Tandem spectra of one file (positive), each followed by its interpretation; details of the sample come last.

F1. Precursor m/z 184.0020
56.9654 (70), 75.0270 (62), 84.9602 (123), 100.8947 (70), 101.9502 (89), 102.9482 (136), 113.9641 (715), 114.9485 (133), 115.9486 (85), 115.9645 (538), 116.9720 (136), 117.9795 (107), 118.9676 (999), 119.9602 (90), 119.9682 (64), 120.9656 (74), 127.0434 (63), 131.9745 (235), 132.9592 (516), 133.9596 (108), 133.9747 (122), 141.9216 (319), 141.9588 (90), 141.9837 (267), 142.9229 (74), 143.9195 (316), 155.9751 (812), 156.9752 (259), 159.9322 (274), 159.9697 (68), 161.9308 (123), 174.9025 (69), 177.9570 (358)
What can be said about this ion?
Reads as inorganic or metal-containing ion. (p = 0.80). Retention time: 7.2 min.

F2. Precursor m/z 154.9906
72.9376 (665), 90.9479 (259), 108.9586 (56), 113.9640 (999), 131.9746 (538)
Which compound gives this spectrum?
Reads as inorganic or metal-containing ion. (p = 0.80). Retention time: 7.0 min.

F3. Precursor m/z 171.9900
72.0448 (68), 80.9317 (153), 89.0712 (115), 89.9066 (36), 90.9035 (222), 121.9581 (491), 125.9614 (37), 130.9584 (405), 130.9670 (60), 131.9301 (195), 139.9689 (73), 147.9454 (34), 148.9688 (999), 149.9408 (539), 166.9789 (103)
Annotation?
Reads as inorganic or metal-containing ion. (p = 0.80). Retention time: 7.0 min.

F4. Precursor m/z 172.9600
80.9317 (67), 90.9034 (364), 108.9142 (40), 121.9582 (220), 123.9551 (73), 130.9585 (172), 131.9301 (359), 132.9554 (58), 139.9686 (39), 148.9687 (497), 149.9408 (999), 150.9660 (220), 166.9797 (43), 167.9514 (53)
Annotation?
Reads as inorganic or metal-containing ion. (p = 0.80). Retention time: 7.1 min.

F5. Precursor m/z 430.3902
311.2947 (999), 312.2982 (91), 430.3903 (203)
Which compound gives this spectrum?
Tentative composition C25H52NO4+. (p = 0.87). Retention time: 7.1 min.
Structure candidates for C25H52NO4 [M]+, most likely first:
bis(2-hydroxyethyl)-methyl-(2-octadecanoyloxyethyl)azanium, CCCCCCCCCCCCCCCCCC(=O)OCC[N+](C)(CCO)CCO: 0.45
none of these: 0.55
Peak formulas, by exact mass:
430.3903 precursor
311.2947 C20H39O2+

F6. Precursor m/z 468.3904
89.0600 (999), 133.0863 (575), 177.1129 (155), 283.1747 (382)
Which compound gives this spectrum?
Likely formula C24H50O7 ([M+NH4]+, ion C24H54NO7+). (p = 0.90). Retention time: 7.0 min.
Structure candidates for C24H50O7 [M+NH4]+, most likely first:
Hexaethylene glycol monododecyl ether, CCCCCCCCCCCCOCCOCCOCCOCCOCCOCCO: 0.15
CCCCCCCCCCC(C)OCCOCCOCCOCCOCCOCCO (in silico): 0.05
CCCCCCCC(CCCC)OCCOCCOCCOCCOCCOCCO: 0.04
none of these: 0.76
Peak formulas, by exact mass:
283.1747 C12H27O7+

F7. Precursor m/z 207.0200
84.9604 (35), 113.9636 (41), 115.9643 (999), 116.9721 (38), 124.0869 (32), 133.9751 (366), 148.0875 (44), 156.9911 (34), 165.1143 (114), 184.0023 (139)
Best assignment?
Reads as inorganic or metal-containing ion. This scan alone may not settle the call. (p = 0.77). Retention time: 7.0 min.

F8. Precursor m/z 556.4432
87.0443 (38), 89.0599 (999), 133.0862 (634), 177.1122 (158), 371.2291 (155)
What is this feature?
Likely Octaethylene glycol monododecyl ether, CCCCCCCCCCCCOCCOCCOCCOCCOCCOCCOCCOCCO or a close isomer (C28H58O9, [M+NH4]+). Class: Organooxygen compounds. (p = 0.74). Retention time: 6.9 min.
Structure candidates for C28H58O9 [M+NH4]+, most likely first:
Octaethylene glycol monododecyl ether, CCCCCCCCCCCCOCCOCCOCCOCCOCCOCCOCCOCCO: 0.74
none of these: 0.26
Peak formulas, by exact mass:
371.2291 C16H35O9+
177.1122 C8H17O4+
133.0862 C6H13O3+
89.0599 C4H9O2+

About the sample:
MS platform: Q Exactive
Run type: blank
Method: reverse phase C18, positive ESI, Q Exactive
Project: ABX 3D Mouse Plates 1-16
MassIVE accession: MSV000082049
